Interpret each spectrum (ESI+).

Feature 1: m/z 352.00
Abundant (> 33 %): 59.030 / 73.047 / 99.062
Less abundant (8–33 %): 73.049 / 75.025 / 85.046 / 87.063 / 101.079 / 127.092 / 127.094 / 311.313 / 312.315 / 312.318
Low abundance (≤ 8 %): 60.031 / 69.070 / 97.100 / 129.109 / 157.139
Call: Fragments with one fitting formula: 69.070 C5H9+. Retention 18.5 min.

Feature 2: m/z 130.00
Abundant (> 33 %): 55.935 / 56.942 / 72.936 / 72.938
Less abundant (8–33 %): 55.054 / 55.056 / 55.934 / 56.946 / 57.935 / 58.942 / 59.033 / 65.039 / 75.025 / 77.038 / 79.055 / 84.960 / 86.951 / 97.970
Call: Unassigned. Retention 18.5 min.

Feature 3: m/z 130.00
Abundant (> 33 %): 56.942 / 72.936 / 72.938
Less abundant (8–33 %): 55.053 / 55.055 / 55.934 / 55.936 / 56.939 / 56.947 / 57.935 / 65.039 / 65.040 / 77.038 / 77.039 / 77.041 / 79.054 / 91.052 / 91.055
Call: No annotation. Retention 18.5 min.

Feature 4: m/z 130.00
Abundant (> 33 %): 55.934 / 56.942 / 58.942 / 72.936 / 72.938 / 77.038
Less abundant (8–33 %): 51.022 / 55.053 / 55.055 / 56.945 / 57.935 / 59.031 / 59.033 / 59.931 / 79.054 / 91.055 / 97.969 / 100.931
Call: No annotation. Retention 18.5 min.

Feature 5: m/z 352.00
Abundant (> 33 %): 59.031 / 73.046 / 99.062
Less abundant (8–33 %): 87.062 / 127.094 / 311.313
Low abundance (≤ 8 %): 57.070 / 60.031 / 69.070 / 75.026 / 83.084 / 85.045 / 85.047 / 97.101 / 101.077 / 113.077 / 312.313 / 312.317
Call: Fragments with one fitting formula: 97.101 C7H13+, 69.070 C5H9+, 57.070 C4H9+. Retention 18.4 min.

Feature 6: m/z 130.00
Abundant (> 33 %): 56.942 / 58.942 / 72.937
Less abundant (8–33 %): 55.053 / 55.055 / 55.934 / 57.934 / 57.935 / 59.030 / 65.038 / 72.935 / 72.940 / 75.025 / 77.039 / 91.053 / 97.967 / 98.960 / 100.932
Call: Unassigned. Retention 18.4 min.

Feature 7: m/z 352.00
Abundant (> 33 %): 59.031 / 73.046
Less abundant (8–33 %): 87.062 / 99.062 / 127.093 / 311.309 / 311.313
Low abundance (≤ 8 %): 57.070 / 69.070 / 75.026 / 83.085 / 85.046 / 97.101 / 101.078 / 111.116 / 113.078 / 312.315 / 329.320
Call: Fragments with one fitting formula: 83.085 C6H11+, 57.070 C4H9+. Retention 18.4 min.

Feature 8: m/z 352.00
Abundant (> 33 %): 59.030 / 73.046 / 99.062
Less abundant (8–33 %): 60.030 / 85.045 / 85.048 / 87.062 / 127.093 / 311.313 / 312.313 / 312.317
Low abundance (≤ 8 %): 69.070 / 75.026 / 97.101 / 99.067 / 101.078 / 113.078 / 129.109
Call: Fragments with one fitting formula: 99.067 C3H7N4+, 97.101 C7H13+, 69.070 C5H9+. Retention 18.5 min.

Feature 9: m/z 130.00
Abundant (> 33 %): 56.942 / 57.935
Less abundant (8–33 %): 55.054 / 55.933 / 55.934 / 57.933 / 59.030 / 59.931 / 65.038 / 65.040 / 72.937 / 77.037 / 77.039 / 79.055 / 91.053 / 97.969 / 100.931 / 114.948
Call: Unknown. Retention 18.5 min.

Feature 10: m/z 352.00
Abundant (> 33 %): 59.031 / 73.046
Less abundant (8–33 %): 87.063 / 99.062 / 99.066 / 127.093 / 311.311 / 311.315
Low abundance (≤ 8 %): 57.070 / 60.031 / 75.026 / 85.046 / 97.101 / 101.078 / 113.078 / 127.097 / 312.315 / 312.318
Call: Fragments with one fitting formula: 97.101 C7H13+, 57.070 C4H9+. Retention 18.5 min.

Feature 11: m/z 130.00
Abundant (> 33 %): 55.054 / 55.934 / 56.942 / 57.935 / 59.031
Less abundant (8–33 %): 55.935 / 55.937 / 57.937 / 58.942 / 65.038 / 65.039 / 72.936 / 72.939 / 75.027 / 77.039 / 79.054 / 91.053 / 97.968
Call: Unknown. Retention 18.4 min.

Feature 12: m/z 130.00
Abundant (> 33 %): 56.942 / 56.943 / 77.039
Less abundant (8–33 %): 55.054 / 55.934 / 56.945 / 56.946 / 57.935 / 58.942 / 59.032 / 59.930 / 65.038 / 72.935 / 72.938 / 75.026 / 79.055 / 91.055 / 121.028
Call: No annotation. Retention 18.4 min.

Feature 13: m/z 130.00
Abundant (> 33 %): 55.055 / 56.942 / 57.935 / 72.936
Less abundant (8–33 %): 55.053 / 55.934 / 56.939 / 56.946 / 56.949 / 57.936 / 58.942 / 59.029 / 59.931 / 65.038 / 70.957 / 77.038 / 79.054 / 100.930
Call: Not annotated. Retention 18.4 min.

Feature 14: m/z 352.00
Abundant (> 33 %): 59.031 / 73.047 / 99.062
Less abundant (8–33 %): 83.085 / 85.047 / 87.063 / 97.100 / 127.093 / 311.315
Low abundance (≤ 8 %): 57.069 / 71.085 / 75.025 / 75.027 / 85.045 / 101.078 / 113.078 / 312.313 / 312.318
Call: Fragments with one fitting formula: 83.085 C6H11+, 57.069 C4H9+. Retention 18.4 min.

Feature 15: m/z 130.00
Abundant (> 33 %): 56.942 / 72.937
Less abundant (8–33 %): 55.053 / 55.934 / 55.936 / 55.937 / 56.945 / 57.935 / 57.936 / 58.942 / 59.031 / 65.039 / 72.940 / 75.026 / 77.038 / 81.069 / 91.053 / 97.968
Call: No annotation. Retention 18.4 min.

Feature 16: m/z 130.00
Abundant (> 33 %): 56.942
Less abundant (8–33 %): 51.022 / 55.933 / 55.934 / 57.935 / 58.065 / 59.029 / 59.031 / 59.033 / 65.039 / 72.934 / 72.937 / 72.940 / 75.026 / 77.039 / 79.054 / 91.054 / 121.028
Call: No confident match or formula. Retention 18.4 min.

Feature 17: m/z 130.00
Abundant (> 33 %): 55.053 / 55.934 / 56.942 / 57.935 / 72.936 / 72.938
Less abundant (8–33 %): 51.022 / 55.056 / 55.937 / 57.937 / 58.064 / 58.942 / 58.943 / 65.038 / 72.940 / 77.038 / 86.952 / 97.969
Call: No annotation. Retention 18.5 min.

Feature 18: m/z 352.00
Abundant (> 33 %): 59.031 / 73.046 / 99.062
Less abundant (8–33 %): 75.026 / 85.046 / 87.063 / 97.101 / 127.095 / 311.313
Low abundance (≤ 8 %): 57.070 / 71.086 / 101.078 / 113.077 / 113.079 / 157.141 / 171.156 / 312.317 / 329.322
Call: Fragments with one fitting formula: 71.086 C5H11+, 57.070 C4H9+. Retention 18.4 min.

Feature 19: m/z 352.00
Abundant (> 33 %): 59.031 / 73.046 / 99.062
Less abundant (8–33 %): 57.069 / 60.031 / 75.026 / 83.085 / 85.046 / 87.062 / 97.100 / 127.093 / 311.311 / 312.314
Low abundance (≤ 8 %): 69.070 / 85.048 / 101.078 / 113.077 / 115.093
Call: Fragments with one fitting formula: 83.085 C6H11+, 69.070 C5H9+. Retention 18.4 min.

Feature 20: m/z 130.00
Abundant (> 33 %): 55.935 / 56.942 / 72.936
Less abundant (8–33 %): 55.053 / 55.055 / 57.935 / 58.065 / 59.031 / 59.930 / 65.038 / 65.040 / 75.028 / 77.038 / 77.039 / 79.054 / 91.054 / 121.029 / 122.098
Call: Unassigned. Retention 18.5 min.

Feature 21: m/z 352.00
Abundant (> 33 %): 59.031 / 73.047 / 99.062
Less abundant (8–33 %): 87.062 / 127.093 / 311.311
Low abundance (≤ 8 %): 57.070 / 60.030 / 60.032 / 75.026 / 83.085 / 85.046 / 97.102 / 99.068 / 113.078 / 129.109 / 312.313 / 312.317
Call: Fragments with one fitting formula: 97.102 C7H13+, 83.085 C6H11+, 57.070 C4H9+. Retention 18.5 min.

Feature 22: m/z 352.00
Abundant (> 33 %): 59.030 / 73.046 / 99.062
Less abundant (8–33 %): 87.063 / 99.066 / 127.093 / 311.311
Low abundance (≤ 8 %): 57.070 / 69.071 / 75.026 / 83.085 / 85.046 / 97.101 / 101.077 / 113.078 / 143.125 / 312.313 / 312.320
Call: Fragments with one fitting formula: 83.085 C6H11+, 57.070 C4H9+. Retention 18.4 min.

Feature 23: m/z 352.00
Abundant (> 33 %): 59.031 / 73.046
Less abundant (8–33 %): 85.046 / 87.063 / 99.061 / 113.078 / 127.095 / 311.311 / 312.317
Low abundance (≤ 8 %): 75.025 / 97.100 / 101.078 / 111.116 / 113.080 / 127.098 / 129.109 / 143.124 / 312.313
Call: Fragments with one fitting formula: 127.098 C5H11N4+. Retention 18.5 min.

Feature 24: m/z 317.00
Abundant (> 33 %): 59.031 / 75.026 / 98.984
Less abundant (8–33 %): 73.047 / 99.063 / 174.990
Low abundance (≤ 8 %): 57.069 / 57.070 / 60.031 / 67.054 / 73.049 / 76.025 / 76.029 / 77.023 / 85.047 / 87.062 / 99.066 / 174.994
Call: Fragments with one fitting formula: 77.023 C2H5O3+, 57.070 C4H9+. Retention 18.4 min.

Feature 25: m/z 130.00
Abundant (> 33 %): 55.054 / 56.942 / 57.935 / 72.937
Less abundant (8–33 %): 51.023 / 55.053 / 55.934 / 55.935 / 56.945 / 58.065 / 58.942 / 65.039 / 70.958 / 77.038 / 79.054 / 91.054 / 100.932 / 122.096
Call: No annotation. Retention 18.4 min.

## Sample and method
Sample metadata: run type: blank; method: in-house method, reversed-phase LC-HRMS
Repository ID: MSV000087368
